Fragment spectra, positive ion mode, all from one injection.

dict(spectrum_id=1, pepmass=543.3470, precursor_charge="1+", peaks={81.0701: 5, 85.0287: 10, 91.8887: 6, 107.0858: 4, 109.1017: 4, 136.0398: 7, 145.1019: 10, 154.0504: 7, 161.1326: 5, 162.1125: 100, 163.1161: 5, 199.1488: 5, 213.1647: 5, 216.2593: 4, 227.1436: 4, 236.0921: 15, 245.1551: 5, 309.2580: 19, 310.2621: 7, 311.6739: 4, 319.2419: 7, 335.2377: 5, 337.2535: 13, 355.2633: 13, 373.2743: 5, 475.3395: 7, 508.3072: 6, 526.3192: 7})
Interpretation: Low-mass fragments fit 162.1125 C7H16NO3+, 161.1326 C12H17+, 154.0504 C7H8NO3+, 145.1019 C11H13+, 85.0287 C4H5O2+. Formula: undetermined. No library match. Retention time: 4.4 min.

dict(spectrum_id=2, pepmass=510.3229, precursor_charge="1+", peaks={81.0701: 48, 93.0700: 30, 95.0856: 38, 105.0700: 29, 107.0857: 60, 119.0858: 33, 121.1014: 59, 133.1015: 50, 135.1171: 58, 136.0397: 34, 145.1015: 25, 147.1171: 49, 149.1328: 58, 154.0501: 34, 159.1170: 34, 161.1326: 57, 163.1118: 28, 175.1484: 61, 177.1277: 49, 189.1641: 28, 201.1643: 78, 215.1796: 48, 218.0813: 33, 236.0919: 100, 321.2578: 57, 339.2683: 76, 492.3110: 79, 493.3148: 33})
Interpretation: Tentative composition C31H44NO5+. Retention time: 4.6 min.
Possible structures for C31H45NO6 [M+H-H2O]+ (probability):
  CC(CCC(=O)Nc1ccc(O)c(C(=O)O)c1)C1CCC2C3CCC4CC(O)CCC4(C)C3CC(O)C12C (in silico) 20%
  other 80%
Peaks:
  81.0701 C6H9+
  93.0700 C7H9+
  95.0856 C7H11+
  105.0700 C8H9+
  107.0857 C8H11+
  119.0858 C9H11+
  121.1014 C9H13+
  133.1015 C10H13+
  135.1171 C10H15+
  136.0397 C7H6NO2+
  145.1015 C11H13+
  147.1171 C11H15+
  149.1328 C11H17+
  154.0501 C7H8NO3+
  159.1170 C12H15+
  161.1326 C12H17+
  163.1118 C11H15O+
  175.1484 C13H19+
  177.1277 C12H17O+
  189.1641 C14H21+
  201.1643 C15H21+
  215.1796 C16H23+
  218.0813 C12H12NO3+
  236.0919 C12H14NO4+
  321.2578 C24H33+
  339.2683 C24H35O+
  492.3110 C31H42NO4+ (H2O lost)

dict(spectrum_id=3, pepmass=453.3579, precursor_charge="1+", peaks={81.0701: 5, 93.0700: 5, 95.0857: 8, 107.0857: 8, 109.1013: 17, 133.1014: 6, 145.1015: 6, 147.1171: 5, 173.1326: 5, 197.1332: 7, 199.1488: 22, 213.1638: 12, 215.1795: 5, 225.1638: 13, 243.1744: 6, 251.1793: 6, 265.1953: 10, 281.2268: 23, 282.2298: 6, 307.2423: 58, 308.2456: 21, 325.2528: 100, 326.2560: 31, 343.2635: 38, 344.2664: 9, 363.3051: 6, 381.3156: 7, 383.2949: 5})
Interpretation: Composition C27H49O5+; not identified further. Some main peaks are unassigned, so the spectrum may be mixed. Retention time: 4.4 min.

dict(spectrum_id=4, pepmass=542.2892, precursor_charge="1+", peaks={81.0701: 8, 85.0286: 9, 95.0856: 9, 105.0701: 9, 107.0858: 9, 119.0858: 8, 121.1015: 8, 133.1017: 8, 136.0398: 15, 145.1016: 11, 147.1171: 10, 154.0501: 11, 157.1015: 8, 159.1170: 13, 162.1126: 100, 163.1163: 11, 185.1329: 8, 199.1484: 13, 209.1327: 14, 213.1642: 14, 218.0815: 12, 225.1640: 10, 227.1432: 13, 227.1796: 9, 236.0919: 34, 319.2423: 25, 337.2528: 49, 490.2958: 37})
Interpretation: Low-mass fragments fit 162.1126 C7H16NO3+, 159.1170 C12H15+, 157.1015 C12H13+, 154.0501 C7H8NO3+, 147.1171 C11H15+, 145.1016 C11H13+, 133.1017 C10H13+, 121.1015 C9H13+, 119.0858 C9H11+, 107.0858 C8H11+, 105.0701 C8H9+, 95.0856 C7H11+, 85.0286 C4H5O2+, 81.0701 C6H9+. Formula: undetermined. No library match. Retention time: 4.2 min.

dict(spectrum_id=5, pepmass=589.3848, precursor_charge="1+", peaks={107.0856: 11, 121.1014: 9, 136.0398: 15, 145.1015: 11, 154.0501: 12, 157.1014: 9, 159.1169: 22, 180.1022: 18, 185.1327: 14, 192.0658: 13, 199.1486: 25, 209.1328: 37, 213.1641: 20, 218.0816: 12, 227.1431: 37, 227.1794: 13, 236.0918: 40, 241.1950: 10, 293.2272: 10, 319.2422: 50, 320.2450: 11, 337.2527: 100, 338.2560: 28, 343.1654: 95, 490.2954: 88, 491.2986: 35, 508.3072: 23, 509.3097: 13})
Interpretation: Formula candidates: C33H53N2O7+ 0.66. If C33H53N2O7+: peaks explained: 508.3072 C31H42NO5+, 490.2954 C31H40NO4+, 343.1654 C19H23N2O4+, 337.2527 C24H33O+, 319.2422 C24H31+, 293.2272 C22H29+, 241.1950 C18H25+, 236.0918 C12H14NO4+, 227.1794 C17H23+, 227.1431 C16H19O+, 218.0816 C12H12NO3+, 213.1641 C16H21+, 209.1328 C16H17+, 199.1486 C15H19+, 192.0658 C10H10NO3+, 185.1327 C14H17+, 180.1022 C10H14NO2+, 159.1169 C12H15+, 157.1014 C12H13+, 154.0501 C7H8NO3+, 145.1015 C11H13+, 136.0398 C7H6NO2+, 121.1014 C9H13+, 107.0856 C8H11+. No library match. Retention time: 4.5 min.

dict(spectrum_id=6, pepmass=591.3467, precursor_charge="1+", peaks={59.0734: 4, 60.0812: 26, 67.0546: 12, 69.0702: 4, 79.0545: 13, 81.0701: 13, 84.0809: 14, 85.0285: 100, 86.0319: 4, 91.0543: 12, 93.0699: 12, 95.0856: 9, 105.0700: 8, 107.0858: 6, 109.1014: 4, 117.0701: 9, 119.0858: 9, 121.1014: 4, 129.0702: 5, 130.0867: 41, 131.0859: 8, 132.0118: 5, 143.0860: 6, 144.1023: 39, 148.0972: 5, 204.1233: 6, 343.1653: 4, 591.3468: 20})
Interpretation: Formula candidates: C32H51N2O6S+ 0.62. If C32H51N2O6S+: fragments: 343.1653 C19H23N2O4+, 204.1233 C9H18NO4+, 148.0972 C6H14NO3+, 144.1023 C7H14NO2+, 143.0860 C11H11+, 132.0118 C4H6NO2S+, 131.0859 C10H11+, 130.0867 C6H12NO2+, 129.0702 C10H9+, 121.1014 C9H13+, 119.0858 C9H11+, 117.0701 C9H9+, 107.0858 C8H11+, 105.0700 C8H9+, 95.0856 C7H11+, 93.0699 C7H9+, 91.0543 C7H7+, 85.0285 C4H5O2+, 84.0809 C5H10N+, 81.0701 C6H9+, 79.0545 C6H7+, 67.0546 C5H7+, 60.0812 C3H10N+. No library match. Retention time: 4.2 min.

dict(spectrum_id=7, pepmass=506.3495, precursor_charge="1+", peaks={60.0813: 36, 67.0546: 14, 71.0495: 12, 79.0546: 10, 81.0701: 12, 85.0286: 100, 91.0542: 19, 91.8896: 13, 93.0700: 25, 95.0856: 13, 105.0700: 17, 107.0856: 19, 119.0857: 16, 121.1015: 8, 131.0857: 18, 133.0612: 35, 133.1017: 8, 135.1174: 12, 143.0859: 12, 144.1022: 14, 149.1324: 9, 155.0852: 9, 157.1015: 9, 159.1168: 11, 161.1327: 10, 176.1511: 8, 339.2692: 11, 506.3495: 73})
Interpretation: A weak lead: CAR 22:5;O2, C29H47NO6, [M+H]+. Retention time: 4.1 min.
Peaks:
  60.0813 C3H10N+
  67.0546 C5H7+
  71.0495 C4H7O+
  79.0546 C6H7+
  81.0701 C6H9+
  85.0286 C4H5O2+
  91.0542 C7H7+
  93.0700 C7H9+
  95.0856 C7H11+
  105.0700 C8H9+
  107.0856 C8H11+
  119.0857 C9H11+
  121.1015 C9H13+
  131.0857 C10H11+
  133.1017 C10H13+
  135.1174 C10H15+
  143.0859 C11H11+
  144.1022 C7H14NO2+
  149.1324 C11H17+
  155.0852 C12H11+
  157.1015 C12H13+
  159.1168 C12H15+
  161.1327 C12H17+
  339.2692 C24H35O+
  506.3495 C29H48NO6+ (precursor)

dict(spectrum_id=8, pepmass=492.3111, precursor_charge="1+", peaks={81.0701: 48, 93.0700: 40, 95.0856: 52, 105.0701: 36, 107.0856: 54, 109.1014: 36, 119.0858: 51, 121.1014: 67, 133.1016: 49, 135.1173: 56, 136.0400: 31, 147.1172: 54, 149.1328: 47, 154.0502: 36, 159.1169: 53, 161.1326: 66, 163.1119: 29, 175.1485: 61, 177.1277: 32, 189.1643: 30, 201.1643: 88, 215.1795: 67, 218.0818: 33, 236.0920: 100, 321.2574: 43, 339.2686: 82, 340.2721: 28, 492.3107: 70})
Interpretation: Likely formula C31H45NO6 ([M+H-2H2O]+, ion C31H42NO4+). Likely class: Steroids and steroid derivatives. Retention time: 4.6 min.
Possible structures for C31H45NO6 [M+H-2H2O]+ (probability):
  CC(CCC(=O)Nc1ccc(O)c(C(=O)O)c1)C1CCC2C3CCC4CC(O)CCC4(C)C3CC(O)C12C (in silico) 12%
  CC(CCC(=O)Nc1ccc(O)c(C(=O)O)c1)C1CCC2C3C(O)CC4CC(O)CCC4(C)C3CCC12C 5%
  other 83%
Peaks:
  81.0701 C6H9+
  93.0700 C7H9+
  95.0856 C7H11+
  105.0701 C8H9+
  107.0856 C8H11+
  109.1014 C8H13+
  119.0858 C9H11+
  121.1014 C9H13+
  133.1016 C10H13+
  135.1173 C10H15+
  136.0400 C7H6NO2+
  147.1172 C11H15+
  149.1328 C11H17+
  154.0502 C7H8NO3+
  159.1169 C12H15+
  161.1326 C12H17+
  163.1119 C11H15O+
  175.1485 C13H19+
  177.1277 C12H17O+
  189.1643 C14H21+
  201.1643 C15H21+
  215.1795 C16H23+
  218.0818 C12H12NO3+
  236.0920 C12H14NO4+
  321.2574 C24H33+
  339.2686 C24H35O+
  492.3107 C31H42NO4+ (precursor)

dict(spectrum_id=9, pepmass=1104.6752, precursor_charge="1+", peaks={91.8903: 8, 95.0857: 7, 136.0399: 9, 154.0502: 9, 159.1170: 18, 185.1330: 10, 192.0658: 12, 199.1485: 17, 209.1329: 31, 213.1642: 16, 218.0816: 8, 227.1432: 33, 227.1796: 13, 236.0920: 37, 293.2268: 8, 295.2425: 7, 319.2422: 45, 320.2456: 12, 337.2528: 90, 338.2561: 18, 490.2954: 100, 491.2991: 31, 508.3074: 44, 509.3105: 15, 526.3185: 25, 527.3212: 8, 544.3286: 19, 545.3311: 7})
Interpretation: Likely formula C31H45NO7 ([2M+NH4]+, ion C62H94N3O14+). This ion alone may not settle the call. Retention time: 4.5 min.
Peaks:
  95.0857 C7H11+
  136.0399 C7H6NO2+
  154.0502 C7H8NO3+
  159.1170 C12H15+
  185.1330 C14H17+
  192.0658 C10H10NO3+
  199.1485 C15H19+
  209.1329 C16H17+
  213.1642 C16H21+
  218.0816 C12H12NO3+
  227.1432 C16H19O+
  227.1796 C17H23+
  236.0920 C12H14NO4+
  293.2268 C22H29+
  295.2425 C22H31+
  319.2422 C24H31+
  337.2528 C24H33O+
  490.2954 C31H40NO4+
  508.3074 C31H42NO5+

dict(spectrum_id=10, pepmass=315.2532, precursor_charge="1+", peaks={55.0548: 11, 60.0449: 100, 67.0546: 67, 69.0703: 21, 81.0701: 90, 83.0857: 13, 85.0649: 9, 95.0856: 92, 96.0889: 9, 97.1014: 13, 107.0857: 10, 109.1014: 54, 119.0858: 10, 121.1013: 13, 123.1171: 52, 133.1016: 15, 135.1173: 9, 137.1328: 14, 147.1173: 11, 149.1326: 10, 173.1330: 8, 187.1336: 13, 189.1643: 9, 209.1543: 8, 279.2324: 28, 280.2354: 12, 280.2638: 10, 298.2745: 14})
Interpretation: Composition C18H35O4+; not identified further. Retention time: 4.4 min.
Peaks:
  55.0548 C4H7+
  67.0546 C5H7+
  69.0703 C5H9+
  81.0701 C6H9+
  83.0857 C6H11+
  85.0649 C5H9O+
  95.0856 C7H11+
  97.1014 C7H13+
  107.0857 C8H11+
  109.1014 C8H13+
  119.0858 C9H11+
  121.1013 C9H13+
  123.1171 C9H15+
  133.1016 C10H13+
  135.1173 C10H15+
  137.1328 C10H17+
  147.1173 C11H15+
  149.1326 C11H17+
  173.1330 C13H17+
  187.1336 C10H19O3+
  279.2324 C18H31O2+ (2 H2O lost)

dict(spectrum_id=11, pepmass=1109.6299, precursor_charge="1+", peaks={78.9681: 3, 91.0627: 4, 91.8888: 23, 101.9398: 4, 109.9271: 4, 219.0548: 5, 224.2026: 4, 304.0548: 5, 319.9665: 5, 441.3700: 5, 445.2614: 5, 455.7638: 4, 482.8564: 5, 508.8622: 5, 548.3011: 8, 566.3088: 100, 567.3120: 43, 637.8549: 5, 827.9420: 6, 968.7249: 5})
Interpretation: Composition C62H90N2NaO14+; not identified further. This ion alone may not settle the call. Some main peaks are unassigned, so the spectrum may be mixed. Retention time: 4.5 min.

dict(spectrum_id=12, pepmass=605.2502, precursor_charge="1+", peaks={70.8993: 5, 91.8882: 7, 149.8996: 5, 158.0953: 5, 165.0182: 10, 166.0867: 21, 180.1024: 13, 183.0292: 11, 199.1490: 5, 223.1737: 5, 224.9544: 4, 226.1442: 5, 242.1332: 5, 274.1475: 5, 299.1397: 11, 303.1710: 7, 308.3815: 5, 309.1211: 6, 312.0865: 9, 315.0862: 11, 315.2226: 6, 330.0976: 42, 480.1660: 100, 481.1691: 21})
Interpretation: Low-mass fragments fit 166.0867 C9H12NO2+. Formula: undetermined. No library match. Retention time: 4.2 min.

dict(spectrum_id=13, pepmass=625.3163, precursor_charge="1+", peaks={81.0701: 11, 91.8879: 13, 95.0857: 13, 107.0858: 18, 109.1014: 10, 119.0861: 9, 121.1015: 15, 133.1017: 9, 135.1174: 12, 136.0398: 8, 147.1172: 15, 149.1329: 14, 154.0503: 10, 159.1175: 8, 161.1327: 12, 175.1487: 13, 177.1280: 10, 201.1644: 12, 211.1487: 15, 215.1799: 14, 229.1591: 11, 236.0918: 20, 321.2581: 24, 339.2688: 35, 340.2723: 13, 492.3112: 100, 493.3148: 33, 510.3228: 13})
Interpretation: Likely formula C31H45NO9S ([M+NH4]+, ion C31H49N2O9S+). Retention time: 4.6 min.
Possible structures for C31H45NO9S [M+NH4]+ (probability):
  CC(CCC(=O)Nc1ccc(O)c(C(=O)O)c1)C1CCC2C3C(O)CC4CC(OS(=O)(=O)O)CCC4(C)C3CCC12C (in silico) 12%
  CC(CCC(=O)Nc1ccc(O)c(C(=O)O)c1)C1CCC2C3C(OS(=O)(=O)O)CC4CC(O)CCC4(C)C3CCC12C (in silico) 3%
  other 85%
Peaks:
  81.0701 C6H9+
  95.0857 C7H11+
  107.0858 C8H11+
  109.1014 C8H13+
  119.0861 C9H11+
  121.1015 C9H13+
  133.1017 C10H13+
  135.1174 C10H15+
  136.0398 C7H6NO2+
  147.1172 C11H15+
  149.1329 C11H17+
  154.0503 C7H8NO3+
  159.1175 C12H15+
  161.1327 C12H17+
  175.1487 C13H19+
  177.1280 C12H17O+
  201.1644 C15H21+
  211.1487 C16H19+
  215.1799 C16H23+
  229.1591 C16H21O+
  236.0918 C12H14NO4+
  339.2688 C24H35O+

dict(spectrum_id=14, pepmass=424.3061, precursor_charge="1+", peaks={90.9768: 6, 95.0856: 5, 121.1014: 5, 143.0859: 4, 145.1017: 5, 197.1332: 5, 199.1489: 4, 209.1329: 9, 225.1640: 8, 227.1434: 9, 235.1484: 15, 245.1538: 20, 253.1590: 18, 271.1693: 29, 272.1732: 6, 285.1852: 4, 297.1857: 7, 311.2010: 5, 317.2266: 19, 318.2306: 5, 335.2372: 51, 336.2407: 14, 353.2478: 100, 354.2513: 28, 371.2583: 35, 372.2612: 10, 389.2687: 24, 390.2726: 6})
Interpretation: [M+NH4]+ of C24H38O5; best candidate, uncertain: 7-Ketodeoxycholic acid, CC(CCC(=O)O)C1CCC2C3C(=O)CC4CC(O)CCC4(C)C3CC(O)C12C. Likely class: Steroids and steroid derivatives. Retention time: 4.0 min.
Possible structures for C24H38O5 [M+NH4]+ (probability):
  7-Ketodeoxycholic acid, CC(CCC(=O)O)C1CCC2C3C(=O)CC4CC(O)CCC4(C)C3CC(O)C12C 67%
  other 33%
Peaks:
  95.0856 C7H11+
  121.1014 C9H13+
  143.0859 C11H11+
  145.1017 C11H13+
  197.1332 C15H17+
  209.1329 C16H17+
  225.1640 C17H21+
  227.1434 C16H19O+
  311.2010 C21H27O2+
  335.2372 C24H31O+ (H11NO4 lost)
  353.2478 C24H33O2+ (H9NO3 lost)
  371.2583 C24H35O3+ (2 H2O + NH3 lost)
  389.2687 C24H37O4+ (H2O + NH3 lost)

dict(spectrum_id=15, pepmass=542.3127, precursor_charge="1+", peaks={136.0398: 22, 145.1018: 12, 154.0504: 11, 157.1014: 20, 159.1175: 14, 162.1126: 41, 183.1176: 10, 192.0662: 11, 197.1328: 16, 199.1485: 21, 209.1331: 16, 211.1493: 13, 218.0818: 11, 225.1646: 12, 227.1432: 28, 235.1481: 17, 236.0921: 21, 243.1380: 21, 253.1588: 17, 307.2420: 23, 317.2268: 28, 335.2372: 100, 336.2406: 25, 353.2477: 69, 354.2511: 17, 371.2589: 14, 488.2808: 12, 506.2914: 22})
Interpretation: Mass differences fit 2 H2O to 506.2914, 3 H2O to 488.2808. Formula candidates: C31H44NO7+ 0.73. If C31H44NO7+: main product ions: 506.2914 C31H40NO5+, 488.2808 C31H38NO4+, 371.2589 C24H35O3+, 353.2477 C24H33O2+, 335.2372 C24H31O+, 317.2268 C24H29+, 307.2420 C23H31+, 253.1588 C18H21O+, 243.1380 C16H19O2+, 236.0921 C12H14NO4+, 235.1481 C18H19+, 227.1432 C16H19O+, 225.1646 C17H21+, 218.0818 C12H12NO3+, 211.1493 C16H19+, 209.1331 C16H17+, 199.1485 C15H19+, 197.1328 C15H17+, 192.0662 C10H10NO3+, 183.1176 C14H15+, 162.1126 C7H16NO3+, 159.1175 C12H15+, 157.1014 C12H13+, 154.0504 C7H8NO3+, 145.1018 C11H13+, 136.0398 C7H6NO2+. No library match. Retention time: 4.3 min.

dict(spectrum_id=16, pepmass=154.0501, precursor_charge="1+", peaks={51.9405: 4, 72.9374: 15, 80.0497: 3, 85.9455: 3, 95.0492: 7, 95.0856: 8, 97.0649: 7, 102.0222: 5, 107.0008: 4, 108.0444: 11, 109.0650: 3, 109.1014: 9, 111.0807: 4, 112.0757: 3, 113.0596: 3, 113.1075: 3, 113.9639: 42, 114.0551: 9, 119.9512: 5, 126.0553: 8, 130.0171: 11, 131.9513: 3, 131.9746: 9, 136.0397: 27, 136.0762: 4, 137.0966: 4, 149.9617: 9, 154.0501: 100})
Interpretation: Likely formula C7H7NO3 ([M+H]+, ion C7H8NO3+). Retention time: 4.2 min.

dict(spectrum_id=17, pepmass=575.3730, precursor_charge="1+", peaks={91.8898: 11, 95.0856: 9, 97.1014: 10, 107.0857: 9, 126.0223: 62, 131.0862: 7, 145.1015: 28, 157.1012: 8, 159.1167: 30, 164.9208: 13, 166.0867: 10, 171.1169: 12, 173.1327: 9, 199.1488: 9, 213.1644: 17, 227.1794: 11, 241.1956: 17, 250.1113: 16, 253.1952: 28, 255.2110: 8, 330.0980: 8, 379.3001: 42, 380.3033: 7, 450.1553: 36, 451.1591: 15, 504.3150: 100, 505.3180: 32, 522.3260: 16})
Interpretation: [M+NH4]+ of C29H51NO7S; a weak lead is CC(CCCC(C)C1CCC2C3C(O)CC4CC(O)CCC4(C)C3CC(O)C12C)C(=O)NCCS(=O)(=O)O or something close to it. Likely class: Steroids and steroid derivatives. Retention time: 4.1 min.
Possible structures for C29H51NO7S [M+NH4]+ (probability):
  CC(CCCC(C)C1CCC2C3C(O)CC4CC(O)CCC4(C)C3CC(O)C12C)C(=O)NCCS(=O)(=O)O 25%
  other 75%
Peaks:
  95.0856 C7H11+
  97.1014 C7H13+
  107.0857 C8H11+
  126.0223 C2H8NO3S+
  131.0862 C10H11+
  145.1015 C11H13+
  157.1012 C12H13+
  159.1167 C12H15+
  166.0867 C9H12NO2+
  171.1169 C13H15+
  173.1327 C13H17+
  199.1488 C15H19+
  213.1644 C16H21+
  227.1794 C17H23+
  241.1956 C18H25+
  250.1113 C10H20NO4S+
  253.1952 C19H25+
  255.2110 C19H27+
  504.3150 C29H46NO4S+ (H9NO3 lost)
  522.3260 C29H48NO5S+ (2 H2O + NH3 lost)

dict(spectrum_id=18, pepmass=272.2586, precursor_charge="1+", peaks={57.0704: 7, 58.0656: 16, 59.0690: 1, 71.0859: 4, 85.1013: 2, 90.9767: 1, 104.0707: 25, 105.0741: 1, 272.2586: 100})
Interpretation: [M+H]+ of C16H33NO2; probably 2-(Dodecyldimethylammonio)acetate, CCCCCCCCCCCC[N+](C)(C)CC(=O)[O-] or a near isomer. Retention time: 4.4 min.
Possible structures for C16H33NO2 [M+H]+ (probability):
  2-(Dodecyldimethylammonio)acetate, CCCCCCCCCCCC[N+](C)(C)CC(=O)[O-] 82%
  other 18%
Peaks:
  57.0704 C4H9+
  58.0656 C3H8N+
  71.0859 C5H11+
  85.1013 C6H13+
  104.0707 C4H10NO2+
  272.2586 C16H34NO2+ (precursor)

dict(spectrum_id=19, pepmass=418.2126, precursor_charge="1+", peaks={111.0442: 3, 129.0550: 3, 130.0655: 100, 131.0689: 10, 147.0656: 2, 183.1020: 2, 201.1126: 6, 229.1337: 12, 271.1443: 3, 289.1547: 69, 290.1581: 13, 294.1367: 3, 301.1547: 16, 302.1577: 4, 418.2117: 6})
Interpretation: Likely formula C25H27N3O3 ([M+H]+, ion C25H28N3O3+). Retention time: 4.5 min.
Peaks:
  130.0655 C9H8N+
  229.1337 C14H17N2O+
  289.1547 C16H21N2O3+
  301.1547 C17H21N2O3+
  418.2117 C25H28N3O3+ (precursor)

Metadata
Species: Homo sapiens
MS platform: Q Exactive
Preparation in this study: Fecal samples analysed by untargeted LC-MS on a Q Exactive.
Material: feces
Clinical group: inflammatory bowel disease
Study: IBD Stool Samples Metabolomics
